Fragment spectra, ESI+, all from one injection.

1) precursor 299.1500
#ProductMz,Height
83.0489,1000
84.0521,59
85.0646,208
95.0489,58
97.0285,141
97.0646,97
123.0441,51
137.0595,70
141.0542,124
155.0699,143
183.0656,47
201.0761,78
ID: Tentative formulas, best first: C15H23O6+ (96% of fragment height). Top candidate: [M+H]+ of C15H22O6. If C15H23O6+: main product ions: 201.0761 C9H13O5+, 183.0656 C9H11O4+, 155.0699 C8H11O3+, 141.0542 C7H9O3+, 137.0595 C8H9O2+, 123.0441 C7H7O2+, 97.0646 C6H9O+, 97.0285 C5H5O2+, 95.0489 C6H7O+, 85.0646 C5H9O+, 83.0489 C5H7O+. RT 5.9 min.

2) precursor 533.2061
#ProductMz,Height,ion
85.0271,189,C4H5O2+
145.0500,94,C6H9O4+
161.0579,145,C10H9O2+
167.0704,1000,C9H11O3+
168.0798,87,
175.0756,340,C11H11O2+
177.0541,122,C10H9O3+
187.0742,149,C12H11O2+
193.0881,369,
199.0750,131,C13H11O2+
199.1210,65,
206.0461,79,
281.1182,115,C18H17O3+
309.1122,170,C19H17O4+
321.1139,191,C20H17O4+
322.1241,66,
341.1402,365,
342.1452,162,
353.1383,428,C21H21O5+
353.2332,63,
354.1459,78,
355.1500,83,C21H23O5+
ID: [M+H-H2O]+ of C27H34O12; a weak lead is COc1cc(C2Oc3c(OC)cc(C=CCO)cc3C2COC2OC(CO)C(O)C(O)C2O)cc(OC)c1O or something close to it. Likely class: 2-arylbenzofuran flavonoids. RT 6.4 min.

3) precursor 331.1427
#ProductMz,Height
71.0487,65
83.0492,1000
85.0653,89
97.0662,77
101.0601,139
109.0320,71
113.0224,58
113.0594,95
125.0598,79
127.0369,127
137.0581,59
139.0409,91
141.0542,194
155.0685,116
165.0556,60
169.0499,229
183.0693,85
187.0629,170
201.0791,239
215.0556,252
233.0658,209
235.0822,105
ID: Tentative formulas, best first: C16H19N4O4+ (89% of fragment height). RT 6.2 min.

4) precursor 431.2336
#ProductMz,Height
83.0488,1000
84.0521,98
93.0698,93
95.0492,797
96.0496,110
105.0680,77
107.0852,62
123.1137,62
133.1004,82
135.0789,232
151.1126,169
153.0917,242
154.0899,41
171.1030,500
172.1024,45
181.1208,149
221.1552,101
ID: By mass alone: 151.1126 C10H15O+, 107.0852 C8H11+, 93.0698 C7H9+. RT 6.2 min.

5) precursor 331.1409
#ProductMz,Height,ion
83.0489,1000,C5H7O+
85.0645,57,C5H9O+
95.0480,50,C6H7O+
97.0647,109,C6H9O+
101.0585,89,C5H9O2+
109.0281,42,C6H5O2+
123.0449,57,C7H7O2+
125.0582,107,C7H9O2+
127.0388,42,C6H7O3+
139.0391,68,C7H7O3+
141.0547,140,C7H9O3+
155.0686,157,C8H11O3+
165.0540,43,C9H9O3+
169.0488,143,C8H9O4+
183.0654,121,C9H11O4+
187.0607,106,C8H11O5+
201.0744,261,C9H13O5+
215.0551,218,C9H11O6+
233.0656,132,C9H13O7+ (loss of C6H10O)
235.0789,65,C9H15O7+ (loss of C6H8O)
ID: Ion formula probably C15H23O8+. The call may need more than this one scan. RT 6.1 min.

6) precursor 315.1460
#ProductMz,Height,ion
81.0698,42,C6H9+
83.0487,1000,C5H7O+
84.0532,77,
95.0495,67,C6H7O+
97.0278,211,C5H5O2+
97.0633,191,C6H9O+
101.0605,82,C5H9O2+
109.0640,55,C7H9O+
111.0437,124,C6H7O2+
125.0595,230,C7H9O2+
137.0586,124,C8H9O2+
139.0407,44,
153.0532,171,C8H9O3+
155.0703,395,C8H11O3+
156.0730,50,
171.0652,141,C8H11O4+
181.0514,100,
199.0596,217,C9H11O5+
217.0698,452,C9H13O6+ (loss of C6H10O)
ID: Ion formula probably C15H23O7+. RT 6.5 min.

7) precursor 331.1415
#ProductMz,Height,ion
83.0490,1000,C5H7O+
85.0644,66,C5H9O+
97.0647,172,C6H9O+
101.0608,79,C5H9O2+
109.0281,44,C6H5O2+
123.0436,83,C7H7O2+
125.0617,56,
127.0363,41,
137.0597,62,C8H9O2+
139.0378,73,C7H7O3+
141.0541,171,C7H9O3+
155.0705,176,C8H11O3+
169.0479,121,C8H9O4+
183.0659,101,C9H11O4+
187.0628,141,
201.0753,347,C9H13O5+
215.0543,130,C9H11O6+
233.0647,67,C9H13O7+ (loss of C6H10O)
ID: Ion formula probably C15H23O8+. The call may need more than this one scan. RT 6.1 min.

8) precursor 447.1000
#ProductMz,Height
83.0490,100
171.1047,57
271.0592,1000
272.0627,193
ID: Tentative formulas, best first: C19H19N4O7S+ (97% of fragment height). RT 6.4 min.

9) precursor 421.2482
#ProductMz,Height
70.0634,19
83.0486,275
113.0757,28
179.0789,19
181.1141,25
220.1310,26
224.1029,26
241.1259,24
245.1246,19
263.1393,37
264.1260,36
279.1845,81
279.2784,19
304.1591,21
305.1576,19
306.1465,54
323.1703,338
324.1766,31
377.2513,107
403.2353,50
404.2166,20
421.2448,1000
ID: Precursor loses H2O to 403.2353. By mass alone: 70.0634 C4H8N+. RT 5.9 min.

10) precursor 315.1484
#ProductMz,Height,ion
81.0692,46,C6H9+
83.0482,1000,C5H7O+
84.0526,50,
97.0274,221,C5H5O2+
97.0644,124,C6H9O+
101.0606,75,C5H9O2+
109.0637,47,C7H9O+
111.0433,117,C6H7O2+
121.0273,74,C7H5O2+
125.0592,250,C7H9O2+
137.0601,110,C8H9O2+
139.0379,55,C7H7O3+
153.0559,144,
155.0697,362,C8H11O3+
171.0654,185,C8H11O4+
181.0517,104,
183.0659,75,C9H11O4+
199.0612,154,C9H11O5+
201.0766,41,C9H13O5+
217.0709,329,C9H13O6+ (loss of C6H10O)
ID: Ion formula probably C15H23O7+. RT 6.4 min.

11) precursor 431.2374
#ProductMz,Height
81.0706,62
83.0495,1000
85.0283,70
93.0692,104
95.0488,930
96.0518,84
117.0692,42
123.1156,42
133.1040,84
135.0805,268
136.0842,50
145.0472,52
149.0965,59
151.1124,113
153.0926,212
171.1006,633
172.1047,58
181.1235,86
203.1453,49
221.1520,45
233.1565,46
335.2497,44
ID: By mass alone: 85.0283 C4H5O2+, 81.0706 C6H9+. RT 6.2 min.

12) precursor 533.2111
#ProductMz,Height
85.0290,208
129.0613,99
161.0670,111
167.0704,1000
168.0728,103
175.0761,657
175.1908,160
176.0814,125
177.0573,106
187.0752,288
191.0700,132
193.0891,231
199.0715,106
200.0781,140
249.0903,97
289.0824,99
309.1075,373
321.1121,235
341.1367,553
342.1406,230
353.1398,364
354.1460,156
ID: Tentative formulas, best first: C21H33N4O12+ (97% of fragment height). By mass alone: 85.0290 C4H5O2+. RT 6.4 min.

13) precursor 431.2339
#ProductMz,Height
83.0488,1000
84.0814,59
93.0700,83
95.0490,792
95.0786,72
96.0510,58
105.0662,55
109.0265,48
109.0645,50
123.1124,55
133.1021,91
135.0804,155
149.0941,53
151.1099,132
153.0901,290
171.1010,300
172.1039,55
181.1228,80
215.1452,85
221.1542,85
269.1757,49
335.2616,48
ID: Tentative formulas, best first: C27H31N2O3+ (83% of fragment height). By mass alone: 93.0700 C7H9+, 84.0814 C5H10N+. RT 6.2 min.

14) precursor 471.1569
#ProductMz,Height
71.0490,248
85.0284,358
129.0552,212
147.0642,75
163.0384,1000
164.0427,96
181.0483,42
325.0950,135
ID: Precursor loses C6H10O4 to 325.0950. By mass alone: 85.0284 C4H5O2+. RT 5.9 min.

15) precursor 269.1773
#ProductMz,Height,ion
67.0556,59,C5H7+
81.0700,57,C6H9+
83.0500,688,C5H7O+
84.0537,84,
91.0530,68,C7H7+
93.0696,122,C7H9+
95.0485,1000,C6H7O+
96.0541,68,
97.0613,96,
101.0243,47,C4H5O3+
111.0441,47,C6H7O2+
125.0573,50,
135.0811,94,C9H11O+
151.0746,40,C9H11O2+
ID: Likely formula C15H24O4 ([M+H]+, ion C15H25O4+). RT 6.2 min.

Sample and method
The study covers: Myoporeae, Eremophila, Bontia daphnoides, Myoporum
Mass spectrometer: micrOTOF-Q II
Material: leaf extract
Project: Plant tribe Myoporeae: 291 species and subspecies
